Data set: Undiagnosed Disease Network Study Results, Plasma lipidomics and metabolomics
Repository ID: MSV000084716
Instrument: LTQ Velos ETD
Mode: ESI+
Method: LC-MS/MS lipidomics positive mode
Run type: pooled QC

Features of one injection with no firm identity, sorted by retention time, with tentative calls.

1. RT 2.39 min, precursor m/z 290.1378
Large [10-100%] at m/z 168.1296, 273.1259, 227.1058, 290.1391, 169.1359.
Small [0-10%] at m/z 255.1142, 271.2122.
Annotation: Ion formula C16H20NO4+; adduct and structure open. This scan alone may not settle the call. Much of the strong signal is not assigned to this ion.

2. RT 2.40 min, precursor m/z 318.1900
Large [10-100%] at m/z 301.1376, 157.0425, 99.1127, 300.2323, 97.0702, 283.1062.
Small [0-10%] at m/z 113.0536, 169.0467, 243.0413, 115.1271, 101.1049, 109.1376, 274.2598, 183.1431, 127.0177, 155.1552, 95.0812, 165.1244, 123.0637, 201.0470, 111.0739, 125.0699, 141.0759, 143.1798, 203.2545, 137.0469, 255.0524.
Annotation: Ion formula C15H28NO6+; adduct and structure open. This scan alone may not settle the call. Much of the strong signal is not assigned to this ion.

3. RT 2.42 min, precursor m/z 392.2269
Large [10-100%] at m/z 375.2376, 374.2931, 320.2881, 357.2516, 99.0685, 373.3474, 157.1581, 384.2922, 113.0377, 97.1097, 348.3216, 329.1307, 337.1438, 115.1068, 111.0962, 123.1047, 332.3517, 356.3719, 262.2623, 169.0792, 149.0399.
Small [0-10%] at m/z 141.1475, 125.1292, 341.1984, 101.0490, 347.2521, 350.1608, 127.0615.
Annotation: Ion formula probably C18H34NO8+. This scan alone may not settle the call. Much of the strong signal is not assigned to this ion.

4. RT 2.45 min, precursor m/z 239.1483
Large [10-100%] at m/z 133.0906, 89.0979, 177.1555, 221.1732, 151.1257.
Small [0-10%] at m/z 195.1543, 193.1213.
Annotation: Ion formula C10H23O6+; adduct and structure open. This scan alone may not settle the call. Much of the strong signal is not assigned to this ion.

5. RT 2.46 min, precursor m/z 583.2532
Large [10-100%] at m/z 297.1684 [C16H25O5+], 565.4154, 566.3593, 296.2103 [C19H26N3+], 538.4125, 539.3831, 299.2423, 295.1488.
Small [0-10%] at m/z 509.3488, 285.1265 [C21H17O+], 564.4556, 523.3457, 253.1825, 284.1679, 510.3454.
Annotation: Ion formula probably C33H35N4O6+. This scan alone may not settle the call. Confidence 0.88.

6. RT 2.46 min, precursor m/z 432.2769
Large [10-100%] at m/z 133.0857 [C6H13O3+ from *CCOCCOCCO], 177.1118 [C8H17O4+ from *CCOCCOCCOCCO], 415.2531 [C18H39O10+ (NH3 lost)].
Small [0-10%] at m/z 113.0594 [C6H9O2+], 99.0436 [C5H7O2+], 97.0643 [C6H9O+], 221.1383 [C10H21O5+ from *CCOCCOCCOCCOCCO], 111.0800, 123.0799, 115.0751, 131.0701.
Annotation: [M+NH4]+ of C18H38O10, probably Nonaethylene glycol, OCCOCCOCCOCCOCCOCCOCCOCCOCCO. Confidence 0.90.
Structure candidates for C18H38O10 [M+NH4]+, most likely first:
- Nonaethylene glycol, OCCOCCOCCOCCOCCOCCOCCOCCOCCO 0.90
- not listed 0.10

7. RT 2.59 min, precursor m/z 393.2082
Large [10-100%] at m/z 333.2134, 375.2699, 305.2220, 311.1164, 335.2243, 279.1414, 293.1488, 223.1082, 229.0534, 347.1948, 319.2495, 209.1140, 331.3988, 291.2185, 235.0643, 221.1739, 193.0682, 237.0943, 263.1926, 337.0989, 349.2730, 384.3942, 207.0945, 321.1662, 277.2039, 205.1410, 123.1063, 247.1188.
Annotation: Ion formula C16H34NaO9+; adduct and structure open. Another ion of the same compound would help confirm this.

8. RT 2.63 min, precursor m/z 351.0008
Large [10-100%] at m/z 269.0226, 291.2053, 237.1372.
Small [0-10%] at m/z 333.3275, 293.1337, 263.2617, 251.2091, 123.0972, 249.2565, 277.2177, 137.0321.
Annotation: Probably not a sample metabolite as such: salt cluster ion, C8H12O8Na5+. This scan alone may not settle the call. Confidence 0.95.
